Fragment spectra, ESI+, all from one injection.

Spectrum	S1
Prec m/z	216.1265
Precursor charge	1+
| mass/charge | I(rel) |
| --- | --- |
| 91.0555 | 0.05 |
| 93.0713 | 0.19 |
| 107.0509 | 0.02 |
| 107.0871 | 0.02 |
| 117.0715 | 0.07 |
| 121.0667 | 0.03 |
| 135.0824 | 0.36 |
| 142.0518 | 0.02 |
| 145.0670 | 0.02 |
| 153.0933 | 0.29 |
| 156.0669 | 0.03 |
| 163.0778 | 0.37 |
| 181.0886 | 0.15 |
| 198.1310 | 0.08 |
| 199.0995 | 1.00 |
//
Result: Neutral losses: NH3 to 199.0995, H2O + NH3 to 181.0886. RT = 274 s

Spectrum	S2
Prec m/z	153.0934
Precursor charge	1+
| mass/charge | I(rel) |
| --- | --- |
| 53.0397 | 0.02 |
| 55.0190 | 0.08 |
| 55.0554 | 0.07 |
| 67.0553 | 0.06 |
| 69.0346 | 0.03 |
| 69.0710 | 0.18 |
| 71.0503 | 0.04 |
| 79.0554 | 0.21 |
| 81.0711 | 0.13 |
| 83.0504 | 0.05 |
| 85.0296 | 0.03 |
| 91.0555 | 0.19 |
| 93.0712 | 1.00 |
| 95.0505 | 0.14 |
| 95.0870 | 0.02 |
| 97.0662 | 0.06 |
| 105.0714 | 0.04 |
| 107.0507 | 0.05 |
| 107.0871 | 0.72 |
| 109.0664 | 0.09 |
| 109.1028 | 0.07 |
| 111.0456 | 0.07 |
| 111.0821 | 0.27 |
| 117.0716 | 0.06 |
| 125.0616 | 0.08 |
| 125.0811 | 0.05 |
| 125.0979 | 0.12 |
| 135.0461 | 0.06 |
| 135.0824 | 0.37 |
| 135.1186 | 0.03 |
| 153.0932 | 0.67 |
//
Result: Neutral losses: H2O to 135.0824, C2H2O to 111.0821, CH2O2 to 107.0871, C2H4O2 to 93.0712. RT = 275 s

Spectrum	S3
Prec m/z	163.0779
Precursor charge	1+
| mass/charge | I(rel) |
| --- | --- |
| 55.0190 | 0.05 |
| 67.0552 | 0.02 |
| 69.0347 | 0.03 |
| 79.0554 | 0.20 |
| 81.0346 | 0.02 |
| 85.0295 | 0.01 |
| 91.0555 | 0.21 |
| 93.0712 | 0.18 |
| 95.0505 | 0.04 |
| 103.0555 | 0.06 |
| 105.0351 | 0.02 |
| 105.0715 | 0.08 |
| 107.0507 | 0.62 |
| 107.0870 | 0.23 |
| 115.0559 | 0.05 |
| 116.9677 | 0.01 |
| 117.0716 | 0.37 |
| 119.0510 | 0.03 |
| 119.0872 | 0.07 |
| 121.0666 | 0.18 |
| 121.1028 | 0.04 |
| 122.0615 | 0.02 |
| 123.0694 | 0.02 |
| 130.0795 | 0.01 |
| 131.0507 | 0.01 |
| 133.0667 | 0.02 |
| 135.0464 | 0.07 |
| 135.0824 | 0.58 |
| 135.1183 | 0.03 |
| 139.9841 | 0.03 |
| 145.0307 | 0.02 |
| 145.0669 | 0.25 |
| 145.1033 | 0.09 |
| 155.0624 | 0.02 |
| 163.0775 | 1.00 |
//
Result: Neutral losses: H2O to 145.0669, CO to 135.0824, C2H2O to 121.0666, CH2O2 to 117.0716. RT = 275 s

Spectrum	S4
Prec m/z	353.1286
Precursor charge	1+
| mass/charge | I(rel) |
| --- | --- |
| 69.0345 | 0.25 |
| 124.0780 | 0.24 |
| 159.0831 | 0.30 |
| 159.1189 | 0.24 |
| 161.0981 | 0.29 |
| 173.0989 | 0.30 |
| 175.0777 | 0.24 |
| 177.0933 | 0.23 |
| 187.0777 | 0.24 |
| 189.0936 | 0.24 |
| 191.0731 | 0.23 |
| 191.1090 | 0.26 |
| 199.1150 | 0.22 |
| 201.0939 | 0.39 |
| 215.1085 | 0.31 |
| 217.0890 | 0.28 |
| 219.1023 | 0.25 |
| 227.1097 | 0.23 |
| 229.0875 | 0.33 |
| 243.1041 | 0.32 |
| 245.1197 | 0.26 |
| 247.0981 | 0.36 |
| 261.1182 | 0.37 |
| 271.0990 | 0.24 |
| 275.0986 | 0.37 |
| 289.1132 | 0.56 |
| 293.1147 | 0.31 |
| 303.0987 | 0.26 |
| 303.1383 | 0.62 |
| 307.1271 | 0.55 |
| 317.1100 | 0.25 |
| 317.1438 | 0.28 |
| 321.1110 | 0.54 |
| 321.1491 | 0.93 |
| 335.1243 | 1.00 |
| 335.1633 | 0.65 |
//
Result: Reads as calcium adduct ion (CaC17H24NO3Na+). (p = 0.60). RT = 275 s

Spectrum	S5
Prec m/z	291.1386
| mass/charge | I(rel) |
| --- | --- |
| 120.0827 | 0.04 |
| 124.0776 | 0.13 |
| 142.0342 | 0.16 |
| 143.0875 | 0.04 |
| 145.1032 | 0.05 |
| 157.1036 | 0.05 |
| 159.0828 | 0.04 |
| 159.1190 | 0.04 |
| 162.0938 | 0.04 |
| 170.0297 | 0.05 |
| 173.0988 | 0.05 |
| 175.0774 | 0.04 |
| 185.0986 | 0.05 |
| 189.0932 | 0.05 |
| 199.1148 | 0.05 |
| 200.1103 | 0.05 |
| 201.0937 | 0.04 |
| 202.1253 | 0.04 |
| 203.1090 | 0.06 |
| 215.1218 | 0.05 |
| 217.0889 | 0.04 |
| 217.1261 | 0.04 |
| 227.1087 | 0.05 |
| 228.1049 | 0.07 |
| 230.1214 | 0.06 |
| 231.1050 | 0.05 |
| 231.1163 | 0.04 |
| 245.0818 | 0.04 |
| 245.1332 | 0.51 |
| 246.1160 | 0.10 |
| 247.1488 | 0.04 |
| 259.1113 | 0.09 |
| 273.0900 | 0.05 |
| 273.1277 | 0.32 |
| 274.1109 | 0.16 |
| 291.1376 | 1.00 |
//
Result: Neutral losses: NH3 to 274.1109, H2O to 273.1277, CH3NO to 246.1160, CH2O2 to 245.1332. RT = 276 s

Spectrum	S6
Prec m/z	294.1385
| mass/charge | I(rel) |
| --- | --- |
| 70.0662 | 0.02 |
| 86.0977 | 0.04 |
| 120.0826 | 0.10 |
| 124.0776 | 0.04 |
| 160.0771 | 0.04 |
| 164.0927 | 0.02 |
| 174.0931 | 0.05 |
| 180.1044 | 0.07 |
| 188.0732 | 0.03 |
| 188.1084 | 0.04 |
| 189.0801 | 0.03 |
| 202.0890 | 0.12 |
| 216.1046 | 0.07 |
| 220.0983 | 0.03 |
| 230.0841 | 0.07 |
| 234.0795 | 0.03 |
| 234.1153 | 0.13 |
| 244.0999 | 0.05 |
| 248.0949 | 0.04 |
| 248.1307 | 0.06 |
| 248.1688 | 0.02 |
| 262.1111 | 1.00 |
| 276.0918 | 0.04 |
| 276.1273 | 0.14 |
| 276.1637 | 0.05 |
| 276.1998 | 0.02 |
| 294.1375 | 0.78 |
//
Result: Neutral losses: H2O to 276.1273, CH4O to 262.1111. RT = 277 s

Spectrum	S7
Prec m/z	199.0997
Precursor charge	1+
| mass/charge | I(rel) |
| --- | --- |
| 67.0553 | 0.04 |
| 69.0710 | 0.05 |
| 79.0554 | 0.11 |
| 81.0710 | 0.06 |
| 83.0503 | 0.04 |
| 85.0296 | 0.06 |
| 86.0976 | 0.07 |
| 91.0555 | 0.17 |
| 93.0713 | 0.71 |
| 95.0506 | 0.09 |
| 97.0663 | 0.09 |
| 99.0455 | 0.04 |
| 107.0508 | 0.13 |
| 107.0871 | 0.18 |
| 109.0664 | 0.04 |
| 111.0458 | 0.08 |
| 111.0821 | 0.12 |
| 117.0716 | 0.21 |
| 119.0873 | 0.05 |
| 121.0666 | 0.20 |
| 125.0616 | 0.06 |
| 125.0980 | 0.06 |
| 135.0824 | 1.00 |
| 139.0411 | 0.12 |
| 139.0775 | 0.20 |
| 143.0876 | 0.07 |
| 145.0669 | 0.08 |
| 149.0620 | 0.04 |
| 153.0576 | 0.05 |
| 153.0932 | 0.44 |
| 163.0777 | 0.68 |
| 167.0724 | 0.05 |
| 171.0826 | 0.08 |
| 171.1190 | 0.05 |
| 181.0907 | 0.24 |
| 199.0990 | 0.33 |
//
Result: Neutral losses: 2 H2O to 163.0777, CH2O2 to 153.0932, C2H4O2 to 139.0775. RT = 278 s

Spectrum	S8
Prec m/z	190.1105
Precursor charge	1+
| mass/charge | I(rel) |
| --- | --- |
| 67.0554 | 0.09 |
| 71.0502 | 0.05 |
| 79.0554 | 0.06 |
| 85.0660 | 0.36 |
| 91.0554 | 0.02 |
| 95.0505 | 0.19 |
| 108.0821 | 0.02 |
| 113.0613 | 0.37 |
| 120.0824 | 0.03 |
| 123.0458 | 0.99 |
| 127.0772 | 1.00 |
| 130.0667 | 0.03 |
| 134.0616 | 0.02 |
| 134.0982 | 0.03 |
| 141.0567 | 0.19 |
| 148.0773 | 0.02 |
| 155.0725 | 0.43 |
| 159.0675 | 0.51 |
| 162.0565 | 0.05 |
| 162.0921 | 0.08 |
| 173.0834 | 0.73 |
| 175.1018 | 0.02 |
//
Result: Neutral losses: NH3 to 173.0834, CH5N to 159.0675, H2O + NH3 to 155.0725. RT = 280 s

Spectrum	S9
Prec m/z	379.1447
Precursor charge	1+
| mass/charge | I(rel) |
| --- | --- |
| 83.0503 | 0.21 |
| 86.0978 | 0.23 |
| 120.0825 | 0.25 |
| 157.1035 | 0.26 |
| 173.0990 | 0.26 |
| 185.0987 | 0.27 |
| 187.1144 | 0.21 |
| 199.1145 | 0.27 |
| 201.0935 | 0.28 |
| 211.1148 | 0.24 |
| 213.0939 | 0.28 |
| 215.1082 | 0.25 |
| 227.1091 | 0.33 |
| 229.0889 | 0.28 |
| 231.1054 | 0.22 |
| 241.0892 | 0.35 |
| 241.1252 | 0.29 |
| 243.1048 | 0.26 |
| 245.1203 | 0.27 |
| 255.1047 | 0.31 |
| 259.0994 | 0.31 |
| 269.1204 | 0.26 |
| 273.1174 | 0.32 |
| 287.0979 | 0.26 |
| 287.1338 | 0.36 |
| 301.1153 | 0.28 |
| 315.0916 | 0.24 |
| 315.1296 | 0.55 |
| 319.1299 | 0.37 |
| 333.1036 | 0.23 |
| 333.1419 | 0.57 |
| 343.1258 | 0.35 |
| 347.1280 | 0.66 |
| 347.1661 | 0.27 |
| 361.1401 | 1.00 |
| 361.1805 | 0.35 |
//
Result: Neutral losses: C2H6O to 333.1036, CH2O2 + H2O to 315.1296. RT = 280 s

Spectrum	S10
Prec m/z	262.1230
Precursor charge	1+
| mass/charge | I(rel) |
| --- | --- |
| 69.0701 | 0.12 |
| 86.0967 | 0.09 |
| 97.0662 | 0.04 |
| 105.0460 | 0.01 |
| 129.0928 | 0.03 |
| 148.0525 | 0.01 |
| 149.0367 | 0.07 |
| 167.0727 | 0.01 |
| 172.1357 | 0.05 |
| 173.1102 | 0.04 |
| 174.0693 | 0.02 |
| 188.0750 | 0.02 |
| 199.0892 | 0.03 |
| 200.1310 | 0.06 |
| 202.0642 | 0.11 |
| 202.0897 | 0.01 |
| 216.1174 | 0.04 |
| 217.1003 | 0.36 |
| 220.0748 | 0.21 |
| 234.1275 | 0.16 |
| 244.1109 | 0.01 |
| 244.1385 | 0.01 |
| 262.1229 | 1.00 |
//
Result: Neutral losses: CO to 234.1275, C3H6 to 220.0748, CH3NO to 217.1003. Ranked ion formulas (unconfirmed): C18H16NO+, score 0.91. If right, neutral C18H15NO, [M+H]+. If C18H16NO+: peaks explained: 234.1275 C17H16N+, 220.0748 C15H10NO+, 217.1003 C17H13+, 202.0642 C15H8N+, 69.0701 C5H9+. RT = 282 s

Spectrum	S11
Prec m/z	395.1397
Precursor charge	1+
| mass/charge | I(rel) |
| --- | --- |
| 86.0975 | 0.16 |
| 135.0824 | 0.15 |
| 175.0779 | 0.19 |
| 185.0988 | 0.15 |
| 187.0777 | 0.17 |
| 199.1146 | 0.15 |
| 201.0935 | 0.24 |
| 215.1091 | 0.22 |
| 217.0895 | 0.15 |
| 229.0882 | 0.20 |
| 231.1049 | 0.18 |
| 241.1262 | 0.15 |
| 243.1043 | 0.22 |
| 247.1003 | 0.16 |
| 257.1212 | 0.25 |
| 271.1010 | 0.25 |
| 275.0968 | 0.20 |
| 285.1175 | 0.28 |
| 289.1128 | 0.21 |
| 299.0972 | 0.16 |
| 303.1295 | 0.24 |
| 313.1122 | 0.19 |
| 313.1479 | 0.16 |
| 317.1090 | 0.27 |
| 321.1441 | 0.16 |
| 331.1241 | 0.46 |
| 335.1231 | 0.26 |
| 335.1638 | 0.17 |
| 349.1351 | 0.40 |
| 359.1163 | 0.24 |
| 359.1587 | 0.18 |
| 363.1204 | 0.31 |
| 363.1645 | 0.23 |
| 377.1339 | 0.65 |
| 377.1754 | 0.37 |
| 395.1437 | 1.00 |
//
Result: Reads as calcium adduct ion (CaC13H29N3O6S+). (p = 0.57). RT = 282 s

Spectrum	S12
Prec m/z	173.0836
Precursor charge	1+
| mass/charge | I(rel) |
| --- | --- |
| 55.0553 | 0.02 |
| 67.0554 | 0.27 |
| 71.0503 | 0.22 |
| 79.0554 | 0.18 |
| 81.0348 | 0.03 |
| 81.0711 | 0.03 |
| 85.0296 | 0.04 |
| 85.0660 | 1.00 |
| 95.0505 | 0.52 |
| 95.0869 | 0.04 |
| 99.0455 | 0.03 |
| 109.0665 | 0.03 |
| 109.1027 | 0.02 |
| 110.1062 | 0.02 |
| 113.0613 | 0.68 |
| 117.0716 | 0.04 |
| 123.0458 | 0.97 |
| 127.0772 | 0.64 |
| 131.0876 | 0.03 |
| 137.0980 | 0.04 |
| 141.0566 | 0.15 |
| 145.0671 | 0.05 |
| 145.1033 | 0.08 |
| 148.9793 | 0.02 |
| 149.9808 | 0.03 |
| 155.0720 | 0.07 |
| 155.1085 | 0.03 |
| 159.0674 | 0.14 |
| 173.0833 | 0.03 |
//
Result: Neutral losses: CH4O to 141.0566, CH2O2 to 127.0772, C2H4O2 to 113.0613. RT = 282 s

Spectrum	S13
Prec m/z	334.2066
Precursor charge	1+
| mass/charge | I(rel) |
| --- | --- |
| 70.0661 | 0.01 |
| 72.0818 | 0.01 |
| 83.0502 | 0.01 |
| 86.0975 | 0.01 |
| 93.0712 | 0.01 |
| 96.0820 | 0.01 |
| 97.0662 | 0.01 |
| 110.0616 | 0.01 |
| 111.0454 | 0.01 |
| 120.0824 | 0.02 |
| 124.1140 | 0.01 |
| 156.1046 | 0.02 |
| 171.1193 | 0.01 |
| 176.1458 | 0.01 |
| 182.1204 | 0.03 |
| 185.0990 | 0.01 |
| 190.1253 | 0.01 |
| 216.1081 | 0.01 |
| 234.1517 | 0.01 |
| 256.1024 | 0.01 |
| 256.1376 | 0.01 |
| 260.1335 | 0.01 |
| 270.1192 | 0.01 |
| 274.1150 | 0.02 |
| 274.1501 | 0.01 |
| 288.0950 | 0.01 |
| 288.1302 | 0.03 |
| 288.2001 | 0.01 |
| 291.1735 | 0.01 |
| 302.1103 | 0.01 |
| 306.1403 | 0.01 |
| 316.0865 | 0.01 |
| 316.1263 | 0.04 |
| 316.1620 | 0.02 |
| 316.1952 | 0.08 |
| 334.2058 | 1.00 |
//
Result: Neutral losses: H2O to 316.1952, CH2O2 to 288.2001. RT = 283 s

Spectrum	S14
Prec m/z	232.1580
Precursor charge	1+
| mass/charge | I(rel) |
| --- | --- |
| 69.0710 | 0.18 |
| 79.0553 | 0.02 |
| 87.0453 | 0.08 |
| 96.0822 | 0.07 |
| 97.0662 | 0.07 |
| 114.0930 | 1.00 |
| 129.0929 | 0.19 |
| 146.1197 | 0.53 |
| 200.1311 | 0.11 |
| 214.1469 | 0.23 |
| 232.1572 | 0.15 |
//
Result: Neutral losses: H2O to 214.1469, CH4O to 200.1311. RT = 284 s

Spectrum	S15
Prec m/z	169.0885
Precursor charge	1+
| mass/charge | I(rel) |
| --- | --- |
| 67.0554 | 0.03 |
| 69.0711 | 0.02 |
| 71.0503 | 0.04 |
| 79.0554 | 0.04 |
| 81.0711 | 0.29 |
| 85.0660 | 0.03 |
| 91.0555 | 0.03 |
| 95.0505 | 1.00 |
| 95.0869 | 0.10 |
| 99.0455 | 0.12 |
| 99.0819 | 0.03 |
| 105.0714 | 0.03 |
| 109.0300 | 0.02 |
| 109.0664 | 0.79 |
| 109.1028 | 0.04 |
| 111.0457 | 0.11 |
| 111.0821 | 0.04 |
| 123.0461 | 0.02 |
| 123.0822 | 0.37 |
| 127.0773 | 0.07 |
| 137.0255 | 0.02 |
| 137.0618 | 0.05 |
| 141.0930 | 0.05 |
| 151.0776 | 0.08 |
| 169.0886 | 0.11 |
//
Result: Neutral losses: CH2O2 to 123.0822, C2H4O2 to 109.0664. RT = 284 s

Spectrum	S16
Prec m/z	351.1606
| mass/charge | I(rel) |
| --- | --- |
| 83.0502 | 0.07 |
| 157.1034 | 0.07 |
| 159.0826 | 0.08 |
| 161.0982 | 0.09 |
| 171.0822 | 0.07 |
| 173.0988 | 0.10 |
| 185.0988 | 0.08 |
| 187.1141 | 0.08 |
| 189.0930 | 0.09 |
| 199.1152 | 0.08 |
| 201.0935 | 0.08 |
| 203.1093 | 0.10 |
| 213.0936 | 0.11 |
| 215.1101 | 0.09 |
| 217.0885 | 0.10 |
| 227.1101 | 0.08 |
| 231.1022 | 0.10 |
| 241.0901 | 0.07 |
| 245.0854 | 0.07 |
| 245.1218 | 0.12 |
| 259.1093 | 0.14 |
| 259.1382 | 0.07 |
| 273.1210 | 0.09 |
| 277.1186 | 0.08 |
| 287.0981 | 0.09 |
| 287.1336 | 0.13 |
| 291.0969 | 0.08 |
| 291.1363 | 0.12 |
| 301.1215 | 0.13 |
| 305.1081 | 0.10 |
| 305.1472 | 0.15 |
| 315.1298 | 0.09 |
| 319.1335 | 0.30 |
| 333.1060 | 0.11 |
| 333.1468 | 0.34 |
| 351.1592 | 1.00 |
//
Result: Reads as calcium adduct ion (CaC16H27N2O4+). (p = 0.51). RT = 285 s

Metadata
Source given for the study: environmental samples
Preparation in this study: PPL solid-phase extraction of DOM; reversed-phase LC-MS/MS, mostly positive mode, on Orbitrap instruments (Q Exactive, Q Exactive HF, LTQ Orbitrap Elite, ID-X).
Run details: extract: PPL solid-phase extraction; material: marine dissolved organic matter, PPL extract; method: laboratory 16
Data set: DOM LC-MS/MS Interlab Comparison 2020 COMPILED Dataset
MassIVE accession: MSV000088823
